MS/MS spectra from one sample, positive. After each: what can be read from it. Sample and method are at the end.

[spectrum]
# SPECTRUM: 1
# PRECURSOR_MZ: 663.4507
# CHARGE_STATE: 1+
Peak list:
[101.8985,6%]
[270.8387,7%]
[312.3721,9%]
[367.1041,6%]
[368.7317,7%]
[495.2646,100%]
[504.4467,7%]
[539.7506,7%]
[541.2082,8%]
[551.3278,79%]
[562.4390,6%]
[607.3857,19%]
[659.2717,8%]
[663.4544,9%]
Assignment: [M+H]+ of C42H63O4P; best candidate, uncertain: Tris(2,4-di-tert-butylphenyl)phosphate, CC(C)(C)c1ccc(OP(=O)(Oc2ccc(C(C)(C)C)cc2C(C)(C)C)Oc2ccc(C(C)(C)C)cc2C(C)(C)C)c(C(C)(C)C)c1. This scan alone may not settle the call. Elutes at 48 s.
Peak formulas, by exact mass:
- m/z 663.4544 precursor
- m/z 551.3278 C34H48O4P+ (loss of C8H16)
- m/z 495.2646 C30H40O4P+ (loss of C12H24)
Possible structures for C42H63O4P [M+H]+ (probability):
- Tris(2,4-di-tert-butylphenyl)phosphate, CC(C)(C)c1ccc(OP(=O)(Oc2ccc(C(C)(C)C)cc2C(C)(C)C)Oc2ccc(C(C)(C)C)cc2C(C)(C)C)c(C(C)(C)C)c1 54%
- none of these 46%

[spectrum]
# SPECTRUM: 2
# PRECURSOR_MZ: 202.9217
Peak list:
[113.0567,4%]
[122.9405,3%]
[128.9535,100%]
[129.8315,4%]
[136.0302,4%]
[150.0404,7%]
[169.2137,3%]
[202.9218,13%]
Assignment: Likely inorganic or metal-containing ion. Elutes at 103 s.

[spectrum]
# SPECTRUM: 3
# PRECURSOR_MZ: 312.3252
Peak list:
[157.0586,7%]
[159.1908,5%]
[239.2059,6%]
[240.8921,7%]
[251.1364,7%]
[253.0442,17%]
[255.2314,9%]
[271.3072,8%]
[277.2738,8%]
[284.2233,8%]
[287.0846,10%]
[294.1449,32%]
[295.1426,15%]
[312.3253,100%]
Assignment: Unknown. Elutes at 60 s.

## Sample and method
Sample origin: Homo sapiens
Acquired on: LTQ Orbitrap Velos
Material: Calu-3 2B4 cells
Treatment: MERS-CoV expressing RFP infection
Time: 18 hours
Method: lipidomics, positive mode
Data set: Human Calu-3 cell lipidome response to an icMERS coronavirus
